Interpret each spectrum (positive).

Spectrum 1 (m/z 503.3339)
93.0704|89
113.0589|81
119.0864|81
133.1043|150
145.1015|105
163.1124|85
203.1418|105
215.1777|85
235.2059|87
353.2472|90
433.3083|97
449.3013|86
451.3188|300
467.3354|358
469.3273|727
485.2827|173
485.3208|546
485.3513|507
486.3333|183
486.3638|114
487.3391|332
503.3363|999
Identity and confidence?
Tentative composition C30H47O6+. A better scan would help confirm this. Retention 3.3 min.

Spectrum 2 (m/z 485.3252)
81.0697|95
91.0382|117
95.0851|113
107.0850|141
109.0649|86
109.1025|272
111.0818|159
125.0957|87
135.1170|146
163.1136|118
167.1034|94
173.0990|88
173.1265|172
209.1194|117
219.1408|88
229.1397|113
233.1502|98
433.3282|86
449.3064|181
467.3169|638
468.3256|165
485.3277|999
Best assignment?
Tentative composition C30H45O5+. Retention 3.4 min.
Peaks:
m/z 485.3277 C30H45O5+ (precursor)
m/z 467.3169 C30H43O4+ (loss of H2O)
m/z 449.3064 C30H41O3+ (loss of 2 H2O)
m/z 125.0957 C8H13O+
m/z 111.0818 C7H11O+
m/z 109.1025 C8H13+
m/z 109.0649 C7H9O+
m/z 107.0850 C8H11+
m/z 95.0851 C7H11+
m/z 91.0382 C3H7O3+
m/z 81.0697 C6H9+

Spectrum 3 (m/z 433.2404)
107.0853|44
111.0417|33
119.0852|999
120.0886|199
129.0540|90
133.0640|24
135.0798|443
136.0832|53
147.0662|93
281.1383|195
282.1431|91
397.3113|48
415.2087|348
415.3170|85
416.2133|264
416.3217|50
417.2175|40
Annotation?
Precursor loses NH3 to 416.2133. Ranked ion formulas (unconfirmed): C22H33N4O5+ (82% of fragment height). Retention 3.4 min.

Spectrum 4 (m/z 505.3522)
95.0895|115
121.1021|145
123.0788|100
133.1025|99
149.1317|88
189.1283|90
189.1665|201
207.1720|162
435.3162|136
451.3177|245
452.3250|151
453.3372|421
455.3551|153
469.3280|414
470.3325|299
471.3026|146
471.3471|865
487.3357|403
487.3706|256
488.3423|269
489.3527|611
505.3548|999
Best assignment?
Tentative composition C30H49O6+. Retention 3.4 min.

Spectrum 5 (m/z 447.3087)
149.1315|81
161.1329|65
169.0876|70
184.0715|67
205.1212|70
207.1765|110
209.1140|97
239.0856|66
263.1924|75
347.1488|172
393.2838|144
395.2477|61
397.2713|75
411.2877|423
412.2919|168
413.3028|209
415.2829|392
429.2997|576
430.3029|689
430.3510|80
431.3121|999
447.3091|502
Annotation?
Ion formula C27H43O5+; adduct and structure open. Retention 3.4 min.
Peaks:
m/z 447.3091 C27H43O5+ (precursor)
m/z 429.2997 C27H41O4+ (loss of H2O)
m/z 415.2829 C26H39O4+ (loss of CH4O)
m/z 411.2877 C27H39O3+ (loss of 2 H2O)
m/z 397.2713 C26H37O3+ (loss of CH6O2)
m/z 205.1212 C13H17O2+

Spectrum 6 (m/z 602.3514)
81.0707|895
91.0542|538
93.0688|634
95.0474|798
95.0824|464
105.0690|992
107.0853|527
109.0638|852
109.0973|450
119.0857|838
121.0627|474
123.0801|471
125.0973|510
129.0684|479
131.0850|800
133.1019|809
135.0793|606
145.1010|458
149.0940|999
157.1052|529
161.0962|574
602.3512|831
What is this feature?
By mass alone: 81.0707 C6H9+. Ranked ion formulas (unconfirmed): C30H52NO11+ (91% of fragment height); C37H48NO6+ (91% of fragment height); C34H52NO6S+ (96% of fragment height). Retention 3.4 min.

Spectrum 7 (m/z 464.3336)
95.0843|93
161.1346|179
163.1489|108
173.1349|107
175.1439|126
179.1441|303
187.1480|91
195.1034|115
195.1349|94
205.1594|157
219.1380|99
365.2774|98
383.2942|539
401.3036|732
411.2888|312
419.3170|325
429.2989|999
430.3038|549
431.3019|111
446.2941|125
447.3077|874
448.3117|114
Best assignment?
Likely formula C27H42O5 ([M+NH4]+, ion C27H46NO5+). Retention 3.5 min.
Peaks:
m/z 447.3077 C27H43O5+ (loss of NH3)
m/z 429.2989 C27H41O4+ (loss of H2O + NH3)
m/z 419.3170 C26H43O4+ (loss of CH3NO)
m/z 411.2888 C27H39O3+ (loss of 2 H2O + NH3)
m/z 401.3036 C26H41O3+ (loss of CH5NO2)
m/z 383.2942 C26H39O2+ (loss of CH7NO3)
m/z 219.1380 C14H19O2+
m/z 205.1594 C14H21O+
m/z 187.1480 C14H19+
m/z 179.1441 C12H19O+
m/z 95.0843 C7H11+

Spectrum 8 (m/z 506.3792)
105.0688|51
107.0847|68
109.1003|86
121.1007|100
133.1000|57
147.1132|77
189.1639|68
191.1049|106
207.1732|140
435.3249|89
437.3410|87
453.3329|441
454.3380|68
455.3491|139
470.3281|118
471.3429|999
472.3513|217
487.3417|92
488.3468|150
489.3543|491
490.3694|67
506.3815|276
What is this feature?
Tentative composition C30H52NO5+. Retention 3.5 min.
Peaks:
m/z 506.3815 C30H52NO5+ (precursor)
m/z 489.3543 C30H49O5+ (loss of NH3)
m/z 471.3429 C30H47O4+ (loss of H2O + NH3)
m/z 453.3329 C30H45O3+ (loss of 2 H2O + NH3)
m/z 435.3249 C30H43O2+ (loss of H9NO3)
m/z 207.1732 C14H23O+
m/z 191.1049 C12H15O2+
m/z 189.1639 C14H21+
m/z 109.1003 C8H13+
m/z 107.0847 C8H11+
m/z 105.0688 C8H9+

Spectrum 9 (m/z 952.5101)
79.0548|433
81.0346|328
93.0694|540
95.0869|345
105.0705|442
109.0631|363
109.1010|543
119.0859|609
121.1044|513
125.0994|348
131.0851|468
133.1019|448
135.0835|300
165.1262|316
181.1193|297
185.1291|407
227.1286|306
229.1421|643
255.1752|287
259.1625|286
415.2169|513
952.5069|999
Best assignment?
Tentative composition C45H78NO20+. A better scan would help confirm this. Retention 3.5 min.
Peaks:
m/z 952.5069 C45H78NO20+ (precursor)
m/z 415.2169 C17H35O11+
m/z 255.1752 C18H23O+
m/z 229.1421 C12H21O4+
m/z 227.1286 C12H19O4+
m/z 165.1262 C11H17O+
m/z 131.0851 C10H11+
m/z 119.0859 C9H11+
m/z 109.1010 C8H13+
m/z 109.0631 C7H9O+
m/z 105.0705 C8H9+
m/z 95.0869 C7H11+
m/z 93.0694 C7H9+
m/z 81.0346 C5H5O+
m/z 79.0548 C6H7+

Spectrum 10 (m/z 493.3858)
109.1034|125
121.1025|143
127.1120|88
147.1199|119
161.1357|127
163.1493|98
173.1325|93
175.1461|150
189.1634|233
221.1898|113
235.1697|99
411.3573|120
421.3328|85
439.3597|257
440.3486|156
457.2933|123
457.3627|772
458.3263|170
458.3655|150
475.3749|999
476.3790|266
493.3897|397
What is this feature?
Tentative composition C30H53O5+. This spectrum alone may not be enough to confirm it. Retention 3.5 min.
Peaks:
m/z 493.3897 C30H53O5+ (precursor)
m/z 475.3749 C30H51O4+ (loss of H2O)
m/z 457.3627 C30H49O3+ (loss of 2 H2O)
m/z 439.3597 C30H47O2+ (loss of 3 H2O)
m/z 421.3328 C26H45O4+ (loss of C4H8O)
m/z 411.3573 C29H47O+ (loss of CH6O4)
m/z 235.1697 C15H23O2+
m/z 221.1898 C15H25O+
m/z 189.1634 C14H21+
m/z 173.1325 C13H17+
m/z 127.1120 C8H15O+

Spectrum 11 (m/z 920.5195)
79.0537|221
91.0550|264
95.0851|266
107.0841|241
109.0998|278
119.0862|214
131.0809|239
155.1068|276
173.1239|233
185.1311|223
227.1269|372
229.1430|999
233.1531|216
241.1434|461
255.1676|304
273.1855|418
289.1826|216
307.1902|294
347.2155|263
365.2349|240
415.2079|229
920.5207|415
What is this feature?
Unassigned. Retention 3.6 min.

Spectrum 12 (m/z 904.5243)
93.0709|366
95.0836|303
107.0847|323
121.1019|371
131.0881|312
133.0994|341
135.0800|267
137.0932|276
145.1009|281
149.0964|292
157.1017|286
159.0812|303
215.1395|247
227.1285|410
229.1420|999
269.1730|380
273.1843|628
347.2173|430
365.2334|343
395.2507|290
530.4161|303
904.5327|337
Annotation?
By mass alone: 93.0709 C7H9+. Retention 3.6 min.

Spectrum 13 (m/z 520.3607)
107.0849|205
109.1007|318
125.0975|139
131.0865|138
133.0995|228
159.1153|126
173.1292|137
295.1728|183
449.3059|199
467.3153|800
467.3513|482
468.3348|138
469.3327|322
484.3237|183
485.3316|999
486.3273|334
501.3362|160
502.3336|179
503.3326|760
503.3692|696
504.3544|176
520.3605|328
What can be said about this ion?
Precursor loses NH3 to 503.3326. By mass alone: 125.0975 C8H13O+. Retention 3.6 min.

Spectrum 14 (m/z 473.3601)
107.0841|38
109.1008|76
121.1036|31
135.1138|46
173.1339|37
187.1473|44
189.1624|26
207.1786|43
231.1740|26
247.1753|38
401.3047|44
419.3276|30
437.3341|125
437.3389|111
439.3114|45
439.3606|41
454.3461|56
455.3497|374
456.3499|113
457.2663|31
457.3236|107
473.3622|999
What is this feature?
Tentative composition C30H49O4+. Retention 3.7 min.
Peaks:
m/z 473.3622 C30H49O4+ (precursor)
m/z 455.3497 C30H47O3+ (loss of H2O)
m/z 437.3389 C30H45O2+ (loss of 2 H2O)
m/z 419.3276 C30H43O+ (loss of 3 H2O)
m/z 401.3047 C26H41O3+ (loss of C4H8O)
m/z 231.1740 C16H23O+
m/z 189.1624 C14H21+
m/z 187.1473 C14H19+
m/z 173.1339 C13H17+
m/z 109.1008 C8H13+
m/z 107.0841 C8H11+

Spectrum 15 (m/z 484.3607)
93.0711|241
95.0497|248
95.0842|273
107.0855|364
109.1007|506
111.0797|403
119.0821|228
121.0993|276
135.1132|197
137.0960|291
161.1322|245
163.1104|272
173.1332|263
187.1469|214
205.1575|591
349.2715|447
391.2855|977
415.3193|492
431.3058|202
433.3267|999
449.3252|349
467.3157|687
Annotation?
Precursor loses H2O + NH3 to 449.3252. By mass alone: 93.0711 C7H9+. Retention 3.7 min.

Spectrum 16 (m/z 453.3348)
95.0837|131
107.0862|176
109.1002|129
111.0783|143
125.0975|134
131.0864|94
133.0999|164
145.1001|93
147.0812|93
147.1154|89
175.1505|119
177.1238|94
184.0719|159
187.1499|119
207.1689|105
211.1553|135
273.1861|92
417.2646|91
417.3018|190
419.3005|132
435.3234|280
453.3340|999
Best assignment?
Precursor loses H2O to 435.3234. By mass alone: 125.0975 C8H13O+, 107.0862 C8H11+. Retention 3.8 min.

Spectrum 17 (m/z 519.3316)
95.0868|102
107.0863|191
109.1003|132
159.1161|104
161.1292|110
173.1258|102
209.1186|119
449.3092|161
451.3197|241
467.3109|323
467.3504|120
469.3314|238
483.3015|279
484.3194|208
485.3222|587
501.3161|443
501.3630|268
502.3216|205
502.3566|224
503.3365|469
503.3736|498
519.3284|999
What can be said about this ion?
Precursor loses H2O to 501.3161. By mass alone: 107.0863 C8H11+, 95.0868 C7H11+. Retention 3.8 min.

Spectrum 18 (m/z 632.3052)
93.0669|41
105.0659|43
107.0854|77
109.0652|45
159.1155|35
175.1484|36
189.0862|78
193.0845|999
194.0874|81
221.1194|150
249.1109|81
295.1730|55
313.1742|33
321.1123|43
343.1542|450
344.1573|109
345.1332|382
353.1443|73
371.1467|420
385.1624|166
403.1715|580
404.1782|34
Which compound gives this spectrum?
Likely formula C33H42O11 ([M+NH4]+, ion C33H46NO11+). A better scan would help confirm this. Retention 3.8 min.
Peaks:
m/z 403.1715 C22H27O7+
m/z 385.1624 C22H25O6+
m/z 371.1467 C21H23O6+
m/z 353.1443 C14H25O10+
m/z 345.1332 C19H21O6+
m/z 343.1542 C20H23O5+
m/z 321.1123 C20H17O4+
m/z 295.1730 C13H27O7+
m/z 249.1109 C14H17O4+
m/z 193.0845 C11H13O3+
m/z 109.0652 C7H9O+
m/z 107.0854 C8H11+

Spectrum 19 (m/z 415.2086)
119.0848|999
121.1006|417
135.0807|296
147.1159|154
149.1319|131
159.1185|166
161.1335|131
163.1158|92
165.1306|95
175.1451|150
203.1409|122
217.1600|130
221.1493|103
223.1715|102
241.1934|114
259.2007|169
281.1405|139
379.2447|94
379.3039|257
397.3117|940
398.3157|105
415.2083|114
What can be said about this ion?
Tentative composition C24H31O6+. A better scan would help confirm this. Retention 3.9 min.
Peaks:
m/z 415.2083 C24H31O6+ (precursor)
m/z 281.1405 C15H21O5+
m/z 241.1934 C18H25+
m/z 223.1715 C14H23O2+
m/z 217.1600 C15H21O+
m/z 203.1409 C14H19O+
m/z 135.0807 C9H11O+
m/z 119.0848 C9H11+

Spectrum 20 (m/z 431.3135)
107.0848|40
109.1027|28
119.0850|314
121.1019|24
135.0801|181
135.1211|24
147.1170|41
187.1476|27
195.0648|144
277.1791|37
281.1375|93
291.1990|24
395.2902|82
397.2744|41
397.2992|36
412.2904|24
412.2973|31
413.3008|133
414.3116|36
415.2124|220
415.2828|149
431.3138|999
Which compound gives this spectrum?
Tentative composition C27H43O4+. A better scan would help confirm this. Retention 3.9 min.
Peaks:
m/z 431.3138 C27H43O4+ (precursor)
m/z 415.2828 C26H39O4+ (loss of CH4)
m/z 413.3008 C27H41O3+ (loss of H2O)
m/z 397.2744 C26H37O3+ (loss of CH6O)
m/z 395.2902 C27H39O2+ (loss of 2 H2O)
m/z 277.1791 C17H25O3+
m/z 195.0648 C10H11O4+
m/z 187.1476 C14H19+
m/z 135.0801 C9H11O+
m/z 119.0850 C9H11+
m/z 109.1027 C8H13+
m/z 107.0848 C8H11+

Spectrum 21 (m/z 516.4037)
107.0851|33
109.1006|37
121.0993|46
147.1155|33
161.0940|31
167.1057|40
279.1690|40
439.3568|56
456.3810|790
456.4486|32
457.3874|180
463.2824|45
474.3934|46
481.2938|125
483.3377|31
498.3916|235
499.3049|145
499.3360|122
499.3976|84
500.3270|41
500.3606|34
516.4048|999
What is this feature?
Tentative composition C32H54NO4+. Retention 4.0 min.
Peaks:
m/z 516.4048 C32H54NO4+ (precursor)
m/z 498.3916 C32H52NO3+ (loss of H2O)
m/z 474.3934 C30H52NO3+ (loss of C2H2O)
m/z 456.3810 C30H50NO2+ (loss of C2H4O2)
m/z 439.3568 C30H47O2+ (loss of C2H7NO2)
m/z 167.1057 C10H15O2+
m/z 109.1006 C8H13+
m/z 107.0851 C8H11+

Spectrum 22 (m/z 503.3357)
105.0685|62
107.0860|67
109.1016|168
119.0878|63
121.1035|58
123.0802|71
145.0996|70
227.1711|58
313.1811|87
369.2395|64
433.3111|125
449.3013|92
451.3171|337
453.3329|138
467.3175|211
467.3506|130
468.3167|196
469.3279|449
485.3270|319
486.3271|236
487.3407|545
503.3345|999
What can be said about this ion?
Tentative composition C30H47O6+. Retention 4.0 min.

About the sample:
Source given for the study: eudicotyledons
Mass spectrometer: Maxis II q-TOF
Preparation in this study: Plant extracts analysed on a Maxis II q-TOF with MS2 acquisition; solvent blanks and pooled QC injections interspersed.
Dataset: Various plant parts
Accession: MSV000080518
